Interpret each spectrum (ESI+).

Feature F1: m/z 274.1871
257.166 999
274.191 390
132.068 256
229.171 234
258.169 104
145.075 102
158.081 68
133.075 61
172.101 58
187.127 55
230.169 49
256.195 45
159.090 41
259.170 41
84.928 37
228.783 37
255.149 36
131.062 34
Best ion formula, uncertain: C16H24N3O+. RT 197 s.
Ranked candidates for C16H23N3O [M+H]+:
16% NC(=O)CCCCCCCCc1nc2ccccc2[nH]1 (in silico)
84% something else
Peak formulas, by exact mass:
133.075 C8H9N2+
145.075 C9H9N2+
159.090 C10H11N2+
229.171 C15H21N2+ (CH3NO lost)
257.166 C16H21N2O+ (NH3 lost)
274.191 C16H24N3O+ (precursor)

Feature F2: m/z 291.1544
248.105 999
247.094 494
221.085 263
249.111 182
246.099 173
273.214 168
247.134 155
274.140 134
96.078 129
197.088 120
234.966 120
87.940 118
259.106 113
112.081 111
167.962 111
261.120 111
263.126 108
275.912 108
Likely metal adduct ion. This scan alone may not settle the call. RT 231 s.

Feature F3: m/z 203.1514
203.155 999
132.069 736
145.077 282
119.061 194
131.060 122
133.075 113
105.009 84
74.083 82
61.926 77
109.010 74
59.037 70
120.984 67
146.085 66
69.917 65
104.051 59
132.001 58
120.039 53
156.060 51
C13H19N2+; most likely C13H18N2 as [M+H]+. No structure assigned. RT 230 s.
Ranked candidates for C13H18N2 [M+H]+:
20% 2-hexyl-1H-benzimidazole, CCCCCCc1nc2ccccc2[nH]1
80% something else
Peak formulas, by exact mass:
104.051 C7H6N+ (C6H13N lost)
119.061 C7H7N2+ (C6H12 lost)
131.060 C8H7N2+ (C5H12 lost)
145.077 C9H9N2+ (C4H10 lost)
203.155 C13H19N2+ (precursor)

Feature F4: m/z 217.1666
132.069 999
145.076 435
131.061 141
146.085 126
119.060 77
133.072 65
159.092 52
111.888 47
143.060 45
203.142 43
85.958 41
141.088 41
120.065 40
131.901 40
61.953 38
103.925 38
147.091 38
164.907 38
[M+H]+ of C14H20N2; best candidate, uncertain: 2-heptyl-1H-benzimidazole, CCCCCCCc1nc2ccccc2[nH]1. Class: Benzimidazoles. This scan alone may not settle the call. RT 257 s.
Ranked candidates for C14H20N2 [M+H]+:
62% 2-heptyl-1H-benzimidazole, CCCCCCCc1nc2ccccc2[nH]1
38% something else
Peak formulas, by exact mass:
119.060 C7H7N2+ (C7H14 lost)
131.061 C8H7N2+ (C6H14 lost)
145.076 C9H9N2+ (C5H12 lost)
159.092 C10H11N2+ (C4H10 lost)

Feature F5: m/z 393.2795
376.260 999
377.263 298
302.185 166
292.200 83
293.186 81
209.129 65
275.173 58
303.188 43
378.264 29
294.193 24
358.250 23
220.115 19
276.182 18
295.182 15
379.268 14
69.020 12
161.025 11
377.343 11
[M+NH4]+ of C21H33N3O3; best candidate, uncertain: CC(C)(C)C(=O)Nc1cc(NC(=O)C(C)(C)C)cc(NC(=O)C(C)(C)C)c1. Class: Benzene and substituted derivatives. RT 368 s.
Ranked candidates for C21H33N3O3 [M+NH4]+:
67% CC(C)(C)C(=O)Nc1cc(NC(=O)C(C)(C)C)cc(NC(=O)C(C)(C)C)c1
5% N-[3,5-bis(2-methylbutanoylamino)phenyl]-2-methylbutanamide, CCC(C)C(=O)Nc1cc(NC(=O)C(C)CC)cc(NC(=O)C(C)CC)c1
28% something else
Peak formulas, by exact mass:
209.129 C11H17N2O2+
275.173 C16H23N2O2+
292.200 C16H26N3O2+
293.186 C16H25N2O3+
376.260 C21H34N3O3+ (NH3 lost)

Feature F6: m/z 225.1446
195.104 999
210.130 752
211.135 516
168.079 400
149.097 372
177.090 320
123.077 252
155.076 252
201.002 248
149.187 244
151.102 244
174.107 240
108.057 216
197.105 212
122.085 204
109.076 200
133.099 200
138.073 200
Best ion formula, uncertain: C13H21O3+. This scan alone may not settle the call. RT 333 s.

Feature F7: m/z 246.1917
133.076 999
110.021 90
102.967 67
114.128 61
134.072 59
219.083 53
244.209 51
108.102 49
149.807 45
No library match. Formula: undetermined. By mass alone: 114.128 C7H16N+. RT 223 s.

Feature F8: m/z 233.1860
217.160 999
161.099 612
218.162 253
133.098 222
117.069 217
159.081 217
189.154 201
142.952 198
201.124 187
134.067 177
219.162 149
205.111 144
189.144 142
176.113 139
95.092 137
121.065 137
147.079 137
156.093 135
The ion is C16H25O+. This scan alone may not settle the call. RT 269 s.

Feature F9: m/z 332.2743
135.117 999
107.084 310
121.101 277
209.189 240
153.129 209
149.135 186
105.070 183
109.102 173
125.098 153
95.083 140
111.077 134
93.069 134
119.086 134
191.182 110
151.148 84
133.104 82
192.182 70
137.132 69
C18H38NO4+; most likely C18H34O4 as [M+NH4]+. No structure assigned. RT 380 s.
Peak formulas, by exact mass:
93.069 C7H9+
105.070 C8H9+
107.084 C8H11+
109.102 C8H13+
119.086 C9H11+
121.101 C9H13+
135.117 C10H15+
137.132 C10H17+
151.148 C11H19+
153.129 C10H17O+

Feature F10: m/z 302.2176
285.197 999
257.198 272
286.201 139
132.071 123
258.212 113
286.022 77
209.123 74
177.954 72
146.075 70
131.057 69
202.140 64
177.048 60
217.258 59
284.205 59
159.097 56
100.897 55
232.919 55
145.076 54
C18H28N3O+; most likely C18H27N3O as [M+H]+. No structure assigned. This scan alone may not settle the call. RT 235 s.
Ranked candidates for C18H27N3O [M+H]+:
17% NC(=O)CCCCCCCCCCc1nc2ccccc2[nH]1 (in silico)
83% something else
Peak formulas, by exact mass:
145.076 C9H9N2+
285.197 C18H25N2O+ (NH3 lost)

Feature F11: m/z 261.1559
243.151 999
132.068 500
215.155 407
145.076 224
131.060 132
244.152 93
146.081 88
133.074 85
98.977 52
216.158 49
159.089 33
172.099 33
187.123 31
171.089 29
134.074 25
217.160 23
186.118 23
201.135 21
C15H21N2O2+; most likely C15H20N2O2 as [M+H]+. No structure assigned. RT 203 s.
Peak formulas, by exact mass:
131.060 C8H7N2+
145.076 C9H9N2+
215.155 C14H19N2+ (CH2O2 lost)
243.151 C15H19N2O+ (H2O lost)

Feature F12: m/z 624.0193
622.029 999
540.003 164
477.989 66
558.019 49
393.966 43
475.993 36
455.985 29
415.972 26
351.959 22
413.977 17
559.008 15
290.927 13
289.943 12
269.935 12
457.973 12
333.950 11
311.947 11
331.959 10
Likely inorganic or metal-containing ion. This scan alone may not settle the call. RT 189 s.

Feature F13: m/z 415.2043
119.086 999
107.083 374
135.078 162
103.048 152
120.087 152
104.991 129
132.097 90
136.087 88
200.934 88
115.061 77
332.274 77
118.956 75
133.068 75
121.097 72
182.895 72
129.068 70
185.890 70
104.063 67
Best ion formula, uncertain: C22H32NaO6+. RT 383 s.
Peak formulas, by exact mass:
119.086 C9H11+
135.078 C7H12NaO+

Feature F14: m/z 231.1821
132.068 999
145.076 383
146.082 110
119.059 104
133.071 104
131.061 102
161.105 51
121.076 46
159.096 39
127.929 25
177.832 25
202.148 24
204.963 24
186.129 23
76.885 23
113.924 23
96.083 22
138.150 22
[M+H]+ of C15H22N2; best candidate, uncertain: 2-octyl-1H-benzimidazole, CCCCCCCCc1nc2ccccc2[nH]1. This scan alone may not settle the call. RT 283 s.
Ranked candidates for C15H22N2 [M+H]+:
56% 2-octyl-1H-benzimidazole, CCCCCCCCc1nc2ccccc2[nH]1
44% something else
Peak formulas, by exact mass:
119.059 C7H7N2+
121.076 C7H9N2+
131.061 C8H7N2+
145.076 C9H9N2+ (C6H14 lost)

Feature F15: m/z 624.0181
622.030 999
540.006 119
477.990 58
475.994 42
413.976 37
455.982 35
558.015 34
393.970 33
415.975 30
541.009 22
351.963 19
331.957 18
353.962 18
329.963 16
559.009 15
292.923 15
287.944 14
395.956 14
Likely inorganic or metal-containing ion. This scan alone may not settle the call. RT 313 s.

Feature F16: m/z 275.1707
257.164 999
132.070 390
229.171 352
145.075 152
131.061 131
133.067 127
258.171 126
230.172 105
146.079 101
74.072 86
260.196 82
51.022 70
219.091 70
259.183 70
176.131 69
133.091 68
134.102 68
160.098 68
C16H23N2O2+; most likely C16H22N2O2 as [M+H]+. No structure assigned. This scan alone may not settle the call. RT 221 s.
Peak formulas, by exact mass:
51.022 C4H3+
131.061 C8H7N2+
133.067 C9H9O+
145.075 C9H9N2+
229.171 C15H21N2+ (CH2O2 lost)
257.164 C16H21N2O+ (H2O lost)

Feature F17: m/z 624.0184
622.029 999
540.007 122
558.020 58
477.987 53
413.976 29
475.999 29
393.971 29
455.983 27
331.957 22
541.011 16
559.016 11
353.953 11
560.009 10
Likely inorganic or metal-containing ion. This scan alone may not settle the call. RT 283 s.

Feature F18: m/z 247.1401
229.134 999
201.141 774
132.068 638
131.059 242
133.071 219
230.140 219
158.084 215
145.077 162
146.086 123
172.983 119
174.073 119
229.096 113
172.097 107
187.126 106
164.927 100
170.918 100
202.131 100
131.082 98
Best ion formula, uncertain: C14H19N2O2+. This scan alone may not settle the call. RT 185 s.
Peak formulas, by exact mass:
131.059 C8H7N2+
131.082 C5H11N2O2+
145.077 C9H9N2+
229.134 C14H17N2O+ (H2O lost)

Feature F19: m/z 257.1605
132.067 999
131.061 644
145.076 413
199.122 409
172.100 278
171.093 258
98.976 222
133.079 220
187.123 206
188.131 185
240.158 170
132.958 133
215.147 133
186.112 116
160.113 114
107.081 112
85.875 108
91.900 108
C16H21N2O+; most likely C16H20N2O as [M+H]+. No structure assigned. This scan alone may not settle the call. RT 196 s.
Peak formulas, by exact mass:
131.061 C8H7N2+
145.076 C9H9N2+
160.113 C11H14N+ (C5H7NO lost)
171.093 C11H11N2+ (C5H10O lost)
187.123 C12H15N2+ (C4H6O lost)
199.122 C13H15N2+ (C3H6O lost)

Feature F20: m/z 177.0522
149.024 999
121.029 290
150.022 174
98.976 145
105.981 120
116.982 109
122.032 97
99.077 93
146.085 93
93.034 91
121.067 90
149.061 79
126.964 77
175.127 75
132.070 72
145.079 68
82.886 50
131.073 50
The ion is C10H9O3+. This scan alone may not settle the call. RT 348 s.
Ranked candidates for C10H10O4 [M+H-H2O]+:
32% Monoethyl phthalate, CCOC(=O)c1ccccc1C(=O)O
68% something else
Peak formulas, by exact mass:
93.034 C6H5O+ (C4H4O2 lost)
121.029 C7H5O2+ (C3H4O lost)
149.024 C8H5O3+ (C2H4 lost)
149.061 C9H9O2+ (CO lost)

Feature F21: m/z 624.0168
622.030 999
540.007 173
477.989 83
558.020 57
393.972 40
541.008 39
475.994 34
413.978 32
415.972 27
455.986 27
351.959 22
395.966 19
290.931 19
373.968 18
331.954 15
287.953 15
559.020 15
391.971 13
Likely inorganic or metal-containing ion. This scan alone may not settle the call. RT 242 s.

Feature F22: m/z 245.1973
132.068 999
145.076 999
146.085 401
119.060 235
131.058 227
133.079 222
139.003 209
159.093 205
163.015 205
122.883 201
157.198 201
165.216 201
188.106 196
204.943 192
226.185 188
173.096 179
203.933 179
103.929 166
The ion is C16H25N2+. This scan alone may not settle the call. RT 306 s.

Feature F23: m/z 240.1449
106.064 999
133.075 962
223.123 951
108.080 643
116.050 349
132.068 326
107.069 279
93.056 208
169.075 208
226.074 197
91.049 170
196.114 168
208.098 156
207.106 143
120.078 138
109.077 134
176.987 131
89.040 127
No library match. Formula: undetermined. By mass alone: 116.050 C8H6N+, 109.077 C6H9N2+. RT 205 s.

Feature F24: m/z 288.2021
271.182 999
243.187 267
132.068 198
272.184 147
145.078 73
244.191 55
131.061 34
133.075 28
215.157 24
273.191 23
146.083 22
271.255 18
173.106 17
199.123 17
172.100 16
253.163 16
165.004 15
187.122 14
C17H26N3O+; most likely C17H25N3O as [M+H]+. No structure assigned. RT 215 s.
Peak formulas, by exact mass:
145.078 C9H9N2+
243.187 C16H23N2+ (CH3NO lost)
271.182 C17H23N2O+ (NH3 lost)

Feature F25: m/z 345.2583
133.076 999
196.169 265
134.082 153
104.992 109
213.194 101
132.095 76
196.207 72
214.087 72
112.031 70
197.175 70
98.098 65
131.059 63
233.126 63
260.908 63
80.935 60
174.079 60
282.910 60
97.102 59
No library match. Formula: undetermined. By mass alone: 98.098 C6H12N+, 97.102 C7H13+. RT 224 s.

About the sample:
Acquired on: impact
Preparation in this study: Sea surface water extracted on C18 or carbon solid phase; aerosol collected as sea spray; injections of 5-20 uL; reversed-phase LC on Bruker maXis Impact QTOF.
Sample: material: sea surface water; extract: C18 solid-phase filter; method: injection 20 uL
Project: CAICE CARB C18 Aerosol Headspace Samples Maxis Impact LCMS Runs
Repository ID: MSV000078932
